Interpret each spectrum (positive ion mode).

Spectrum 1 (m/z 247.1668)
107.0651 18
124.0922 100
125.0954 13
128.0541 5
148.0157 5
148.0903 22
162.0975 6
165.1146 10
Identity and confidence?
Best ion formula, uncertain: C12H19N6+. This scan alone may not settle the call. Much of the strong signal is not assigned to this ion. tR 549 s.

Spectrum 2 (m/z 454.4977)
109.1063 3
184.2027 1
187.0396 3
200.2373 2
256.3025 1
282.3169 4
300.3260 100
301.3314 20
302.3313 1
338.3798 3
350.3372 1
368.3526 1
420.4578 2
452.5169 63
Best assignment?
Best ion formula, uncertain: C30H64NO+. tR 539 s.
Annotated peaks: 282.3169 = C19H40N+; 300.3260 = C19H42NO+

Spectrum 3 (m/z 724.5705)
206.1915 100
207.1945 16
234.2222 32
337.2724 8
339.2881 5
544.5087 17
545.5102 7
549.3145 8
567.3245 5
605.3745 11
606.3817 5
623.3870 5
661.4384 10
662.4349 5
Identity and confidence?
A weak lead: HexCer 36:3;O2, C42H77NO8, [M+H]+. tR 552 s.
Annotated peaks: 206.1915 = C14H24N+; 234.2222 = C16H28N+

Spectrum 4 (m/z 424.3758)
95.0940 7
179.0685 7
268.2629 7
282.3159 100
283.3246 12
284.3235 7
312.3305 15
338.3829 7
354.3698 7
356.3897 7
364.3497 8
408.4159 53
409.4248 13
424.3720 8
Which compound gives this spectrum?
Best ion formula, uncertain: C26H50NO3+. This scan alone may not settle the call. tR 557 s.
Annotated peaks: 268.2629 = C17H34NO+; 282.3159 = C19H40N+
Possible structures for C26H49NO3 [M+H]+ (probability): 7% [6-[[(Z)-octadec-9-enyl]amino]-6-oxohexyl] acetate, CCCCCCCCC=CCCCCCCCCNC(=O)CCCCCOC(C)=O; 6% Semiplenamide D, CCCCCCCCCCCCCCCCCC=C(C)C(=O)NC(C)COC(C)=O; 3% [2-methyl-5-(octadec-9-enylamino)-5-oxopentyl] acetate, CCCCCCCCC=CCCCCCCCCNC(=O)CCC(C)COC(C)=O; 3% 2-(docos-13-enoylamino)ethyl acetate, CCCCCCCCC=CCCCCCCCCCCCC(=O)NCCOC(C)=O; 81% other

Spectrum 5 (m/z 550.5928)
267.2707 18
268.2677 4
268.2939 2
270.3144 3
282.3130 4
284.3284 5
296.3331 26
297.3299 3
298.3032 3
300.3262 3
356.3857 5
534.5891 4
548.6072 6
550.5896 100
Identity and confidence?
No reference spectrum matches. Formula candidates: C37H76NO+ 0.24. tR 558 s.

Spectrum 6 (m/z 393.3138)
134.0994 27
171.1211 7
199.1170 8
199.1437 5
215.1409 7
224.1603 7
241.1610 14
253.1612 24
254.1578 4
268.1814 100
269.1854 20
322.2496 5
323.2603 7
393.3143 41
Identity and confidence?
Best ion formula, uncertain: C28H41O+. This scan alone may not settle the call. tR 540 s.

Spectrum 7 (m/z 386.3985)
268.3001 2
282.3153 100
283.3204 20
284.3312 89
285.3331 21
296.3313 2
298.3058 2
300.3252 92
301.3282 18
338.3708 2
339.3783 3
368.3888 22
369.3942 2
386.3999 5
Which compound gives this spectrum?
Likely formula C24H51NO2 ([M+H]+, ion C24H52NO2+). tR 563 s.
Annotated peaks: 282.3153 = C19H40N+; 284.3312 = C19H42N+; 368.3888 = C24H50NO+ (H2O lost); 386.3999 = precursor

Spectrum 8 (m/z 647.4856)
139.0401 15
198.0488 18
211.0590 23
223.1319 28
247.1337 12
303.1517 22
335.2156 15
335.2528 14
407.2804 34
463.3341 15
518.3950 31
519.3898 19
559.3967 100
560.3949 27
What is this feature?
Best ion formula, uncertain: C37H68NaO7+. tR 549 s.
Annotated peaks: 139.0401 = C7H7O3+; 211.0590 = C8H12NaO5+; 223.1319 = C11H20NaO3+; 559.3967 = C32H56NaO6+ (C5H12O lost)

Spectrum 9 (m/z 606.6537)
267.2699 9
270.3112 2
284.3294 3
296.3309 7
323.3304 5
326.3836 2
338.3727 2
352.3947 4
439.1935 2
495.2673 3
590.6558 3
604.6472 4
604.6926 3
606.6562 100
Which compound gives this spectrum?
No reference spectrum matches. Formula candidates: C41H84NO+ 0.66. Top candidate: [M+H]+ of C41H83NO. Assuming C41H84NO+: main product ions: 352.3947 C24H50N+, 323.3304 C22H43O+, 296.3309 C20H42N+, 267.2699 C18H35O+. tR 574 s.

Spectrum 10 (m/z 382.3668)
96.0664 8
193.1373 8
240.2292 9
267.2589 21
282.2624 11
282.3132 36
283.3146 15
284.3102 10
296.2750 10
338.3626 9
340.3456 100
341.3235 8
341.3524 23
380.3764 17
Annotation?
Ion formula C24H48NO2+; adduct and structure open. This scan alone may not settle the call. Much of the strong signal is not assigned to this ion. tR 559 s.

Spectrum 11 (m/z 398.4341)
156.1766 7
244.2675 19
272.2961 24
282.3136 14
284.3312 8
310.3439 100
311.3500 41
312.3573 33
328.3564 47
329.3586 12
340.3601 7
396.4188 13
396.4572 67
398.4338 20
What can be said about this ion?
Best ion formula, uncertain: C26H56NO+. This scan alone may not settle the call. tR 569 s.

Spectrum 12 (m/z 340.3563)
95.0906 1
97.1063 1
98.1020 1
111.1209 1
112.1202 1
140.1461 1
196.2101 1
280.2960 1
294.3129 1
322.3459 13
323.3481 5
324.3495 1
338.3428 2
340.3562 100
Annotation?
Best ion formula, uncertain: C22H46NO+. This scan alone may not settle the call. tR 568 s.

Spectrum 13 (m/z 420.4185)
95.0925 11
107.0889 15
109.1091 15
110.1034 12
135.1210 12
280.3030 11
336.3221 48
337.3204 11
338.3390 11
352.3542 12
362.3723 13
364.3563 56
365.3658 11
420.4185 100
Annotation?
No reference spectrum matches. Formula: undetermined. Neutral losses: C4H8 to 364.3563. tR 554 s.

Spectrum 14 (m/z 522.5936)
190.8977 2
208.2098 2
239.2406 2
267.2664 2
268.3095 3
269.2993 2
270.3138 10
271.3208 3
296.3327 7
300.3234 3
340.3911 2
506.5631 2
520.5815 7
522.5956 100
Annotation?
Ion formula C36H76N+; adduct and structure open. This scan alone may not settle the call. tR 546 s.

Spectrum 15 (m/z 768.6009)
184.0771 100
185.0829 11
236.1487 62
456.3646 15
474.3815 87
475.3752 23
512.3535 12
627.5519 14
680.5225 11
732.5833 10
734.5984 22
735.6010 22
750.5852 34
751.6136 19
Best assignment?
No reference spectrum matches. Formula: undetermined. Neutral losses: 2 H2O to 732.5833. tR 559 s.

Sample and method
Organism: Trachymyrmex septentrionalis
MS platform: impact
Material: ant
Treatment: Trichoderma sp. JKS1921
Extract: dichloromethane-methanol 2:1
Data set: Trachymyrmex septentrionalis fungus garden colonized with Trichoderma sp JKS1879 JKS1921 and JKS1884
Tags: Fungus garden, Trichoderma
